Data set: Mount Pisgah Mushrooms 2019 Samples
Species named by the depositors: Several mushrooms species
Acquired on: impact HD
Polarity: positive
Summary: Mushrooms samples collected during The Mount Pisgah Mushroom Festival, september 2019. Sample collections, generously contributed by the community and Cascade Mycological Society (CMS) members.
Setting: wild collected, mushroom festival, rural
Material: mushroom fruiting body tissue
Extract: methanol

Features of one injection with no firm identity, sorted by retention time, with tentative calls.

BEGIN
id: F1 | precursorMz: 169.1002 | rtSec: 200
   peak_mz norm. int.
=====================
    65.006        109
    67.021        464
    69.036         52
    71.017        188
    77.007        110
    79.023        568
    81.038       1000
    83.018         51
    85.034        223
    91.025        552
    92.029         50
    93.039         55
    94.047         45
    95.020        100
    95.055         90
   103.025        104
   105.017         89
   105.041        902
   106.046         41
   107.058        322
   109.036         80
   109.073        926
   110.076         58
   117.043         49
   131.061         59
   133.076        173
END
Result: Unknown.

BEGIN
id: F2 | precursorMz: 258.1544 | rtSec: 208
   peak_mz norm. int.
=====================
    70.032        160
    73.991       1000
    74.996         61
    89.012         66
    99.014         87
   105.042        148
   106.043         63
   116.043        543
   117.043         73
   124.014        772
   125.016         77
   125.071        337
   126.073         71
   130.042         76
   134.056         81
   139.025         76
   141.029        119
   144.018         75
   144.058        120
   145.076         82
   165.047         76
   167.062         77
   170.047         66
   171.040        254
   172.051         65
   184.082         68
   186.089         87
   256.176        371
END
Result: Fragments with one fitting formula: 141.029 C5H5N2O3+.

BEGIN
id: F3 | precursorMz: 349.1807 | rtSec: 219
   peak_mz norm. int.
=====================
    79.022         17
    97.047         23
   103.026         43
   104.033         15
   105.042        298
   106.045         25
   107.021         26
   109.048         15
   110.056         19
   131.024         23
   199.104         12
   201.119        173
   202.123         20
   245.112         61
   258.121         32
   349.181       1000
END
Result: Candidate ion formulas, none certain: C15H29N2O5S+ (75% of fragment height).

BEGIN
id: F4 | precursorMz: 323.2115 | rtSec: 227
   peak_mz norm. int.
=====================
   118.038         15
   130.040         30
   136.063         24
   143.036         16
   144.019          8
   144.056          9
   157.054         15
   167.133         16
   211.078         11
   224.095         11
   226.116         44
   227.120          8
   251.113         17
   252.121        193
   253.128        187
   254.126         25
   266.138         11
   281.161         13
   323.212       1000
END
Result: Ion formula probably C21H27N2O+.

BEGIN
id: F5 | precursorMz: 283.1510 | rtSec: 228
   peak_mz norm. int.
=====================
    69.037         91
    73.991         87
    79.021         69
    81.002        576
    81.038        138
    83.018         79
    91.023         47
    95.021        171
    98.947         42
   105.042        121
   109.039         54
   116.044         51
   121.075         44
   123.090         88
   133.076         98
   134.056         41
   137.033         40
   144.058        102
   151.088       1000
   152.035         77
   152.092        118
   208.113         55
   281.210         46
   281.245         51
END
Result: Fragments with one fitting formula: 133.076 C8H9N2+, 109.039 C5H5N2O+.

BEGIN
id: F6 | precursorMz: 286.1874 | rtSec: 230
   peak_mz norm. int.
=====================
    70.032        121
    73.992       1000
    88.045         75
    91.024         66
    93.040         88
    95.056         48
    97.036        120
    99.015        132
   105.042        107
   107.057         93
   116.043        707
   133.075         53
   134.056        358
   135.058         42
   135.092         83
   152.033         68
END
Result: Fragments with one fitting formula: 135.092 C8H11N2+, 133.075 C8H9N2+.

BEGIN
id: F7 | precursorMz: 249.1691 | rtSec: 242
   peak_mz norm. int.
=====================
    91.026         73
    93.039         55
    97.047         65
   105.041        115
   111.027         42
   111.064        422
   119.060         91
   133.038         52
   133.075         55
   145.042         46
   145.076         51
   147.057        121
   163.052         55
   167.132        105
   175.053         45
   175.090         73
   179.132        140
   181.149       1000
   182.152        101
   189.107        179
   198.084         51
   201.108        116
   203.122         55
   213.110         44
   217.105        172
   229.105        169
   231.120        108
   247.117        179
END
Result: Fragments with one fitting formula: 119.060 C7H7N2+.

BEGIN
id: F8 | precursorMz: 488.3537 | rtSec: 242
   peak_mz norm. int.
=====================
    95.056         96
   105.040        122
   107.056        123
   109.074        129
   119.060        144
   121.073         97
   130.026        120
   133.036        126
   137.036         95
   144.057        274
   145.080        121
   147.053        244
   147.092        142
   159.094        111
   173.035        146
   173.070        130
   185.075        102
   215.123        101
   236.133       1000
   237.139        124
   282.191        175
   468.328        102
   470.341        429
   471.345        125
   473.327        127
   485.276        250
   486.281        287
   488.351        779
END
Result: Mass differences fit H2O to 470.341. Fragments with one fitting formula: 147.092 C9H11N2+, 119.060 C7H7N2+.

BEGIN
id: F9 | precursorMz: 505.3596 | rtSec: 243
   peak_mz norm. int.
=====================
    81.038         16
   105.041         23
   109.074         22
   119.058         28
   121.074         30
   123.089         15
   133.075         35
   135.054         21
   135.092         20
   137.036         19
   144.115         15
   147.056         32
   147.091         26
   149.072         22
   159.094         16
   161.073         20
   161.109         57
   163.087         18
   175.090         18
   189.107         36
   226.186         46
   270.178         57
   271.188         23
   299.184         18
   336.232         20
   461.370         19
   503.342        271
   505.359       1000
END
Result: Fragments with one fitting formula: 147.091 C9H11N2+, 135.092 C8H11N2+, 133.075 C8H9N2+.

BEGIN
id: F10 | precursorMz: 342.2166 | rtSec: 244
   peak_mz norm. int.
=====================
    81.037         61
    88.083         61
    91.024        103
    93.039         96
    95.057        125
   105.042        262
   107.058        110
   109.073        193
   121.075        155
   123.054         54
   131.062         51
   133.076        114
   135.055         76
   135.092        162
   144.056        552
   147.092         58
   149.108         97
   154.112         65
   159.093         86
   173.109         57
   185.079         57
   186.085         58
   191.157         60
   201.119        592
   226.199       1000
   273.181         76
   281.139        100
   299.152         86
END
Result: Fragments with one fitting formula: 135.092 C8H11N2+, 133.076 C8H9N2+.

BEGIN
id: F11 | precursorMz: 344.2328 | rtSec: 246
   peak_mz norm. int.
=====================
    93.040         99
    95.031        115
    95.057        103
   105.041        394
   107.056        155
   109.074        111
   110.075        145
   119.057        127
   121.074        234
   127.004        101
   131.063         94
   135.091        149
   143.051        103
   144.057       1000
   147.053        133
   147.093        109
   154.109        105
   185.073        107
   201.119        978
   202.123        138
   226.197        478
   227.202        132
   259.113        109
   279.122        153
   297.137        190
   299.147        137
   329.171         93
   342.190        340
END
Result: Fragments with one fitting formula: 154.109 C6H12N5+, 135.091 C8H11N2+.

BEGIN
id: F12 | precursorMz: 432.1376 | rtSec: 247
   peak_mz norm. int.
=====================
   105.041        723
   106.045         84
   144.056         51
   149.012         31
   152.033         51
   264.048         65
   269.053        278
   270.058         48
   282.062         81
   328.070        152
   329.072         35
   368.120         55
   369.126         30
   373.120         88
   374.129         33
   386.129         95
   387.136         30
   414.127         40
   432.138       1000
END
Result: Candidate ion formulas, none certain: C21H20F2N3O5+ (88% of fragment height).

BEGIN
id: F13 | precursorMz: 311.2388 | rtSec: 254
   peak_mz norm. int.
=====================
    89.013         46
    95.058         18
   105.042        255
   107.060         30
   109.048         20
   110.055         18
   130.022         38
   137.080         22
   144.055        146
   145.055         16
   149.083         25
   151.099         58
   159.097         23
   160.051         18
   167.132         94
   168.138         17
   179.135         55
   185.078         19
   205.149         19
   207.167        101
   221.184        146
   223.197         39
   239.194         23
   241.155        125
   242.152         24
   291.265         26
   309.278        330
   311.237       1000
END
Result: Fragments with one fitting formula: 107.060 C6H7N2+.

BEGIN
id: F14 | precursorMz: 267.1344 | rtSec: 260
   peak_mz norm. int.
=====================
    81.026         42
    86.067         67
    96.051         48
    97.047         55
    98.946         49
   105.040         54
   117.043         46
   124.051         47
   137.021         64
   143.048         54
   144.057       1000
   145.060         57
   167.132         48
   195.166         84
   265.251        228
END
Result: Candidate ion formulas, none certain: C13H19N2O4+ (34% of fragment height).

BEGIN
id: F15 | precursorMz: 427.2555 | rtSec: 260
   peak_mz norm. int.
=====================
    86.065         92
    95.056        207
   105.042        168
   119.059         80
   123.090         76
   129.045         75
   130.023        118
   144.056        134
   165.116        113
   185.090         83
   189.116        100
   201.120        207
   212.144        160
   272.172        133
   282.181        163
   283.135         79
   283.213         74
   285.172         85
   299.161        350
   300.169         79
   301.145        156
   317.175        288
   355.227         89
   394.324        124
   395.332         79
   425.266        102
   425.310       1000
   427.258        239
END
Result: Fragments with one fitting formula: 129.045 C8H5N2+.

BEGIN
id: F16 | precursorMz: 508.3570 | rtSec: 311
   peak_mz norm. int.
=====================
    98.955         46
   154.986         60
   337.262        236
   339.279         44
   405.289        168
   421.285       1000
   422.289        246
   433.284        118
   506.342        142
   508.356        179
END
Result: Candidate ion formulas, none certain: C29H51NO4P+ (59% of fragment height).

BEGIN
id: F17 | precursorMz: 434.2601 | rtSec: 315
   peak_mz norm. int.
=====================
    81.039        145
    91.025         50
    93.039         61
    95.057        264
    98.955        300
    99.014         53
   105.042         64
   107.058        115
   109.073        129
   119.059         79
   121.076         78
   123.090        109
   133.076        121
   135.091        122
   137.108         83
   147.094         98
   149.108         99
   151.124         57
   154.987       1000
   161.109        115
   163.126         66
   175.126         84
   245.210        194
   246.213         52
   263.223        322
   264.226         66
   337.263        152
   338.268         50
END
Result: Fragments with one fitting formula: 135.091 C8H11N2+, 133.076 C8H9N2+, 121.076 C7H9N2+.

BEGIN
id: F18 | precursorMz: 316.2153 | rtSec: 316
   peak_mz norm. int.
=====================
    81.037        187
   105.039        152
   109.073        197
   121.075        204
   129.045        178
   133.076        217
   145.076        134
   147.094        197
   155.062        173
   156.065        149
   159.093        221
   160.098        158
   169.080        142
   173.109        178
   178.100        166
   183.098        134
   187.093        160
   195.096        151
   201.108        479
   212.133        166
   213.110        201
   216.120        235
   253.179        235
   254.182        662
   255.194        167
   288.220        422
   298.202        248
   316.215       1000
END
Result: Mass differences fit CO to 288.220. Fragments with one fitting formula: 129.045 C8H5N2+.

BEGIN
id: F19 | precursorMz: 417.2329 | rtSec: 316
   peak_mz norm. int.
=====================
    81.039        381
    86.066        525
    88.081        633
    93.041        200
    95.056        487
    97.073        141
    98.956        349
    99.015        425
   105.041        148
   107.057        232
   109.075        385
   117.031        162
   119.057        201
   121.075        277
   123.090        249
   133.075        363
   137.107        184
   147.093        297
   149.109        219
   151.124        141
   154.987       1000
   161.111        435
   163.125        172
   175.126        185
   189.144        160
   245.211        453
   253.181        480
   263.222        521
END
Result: Fragments with one fitting formula: 151.124 C9H15N2+, 137.107 C8H13N2+, 133.075 C8H9N2+, 109.075 C6H9N2+.
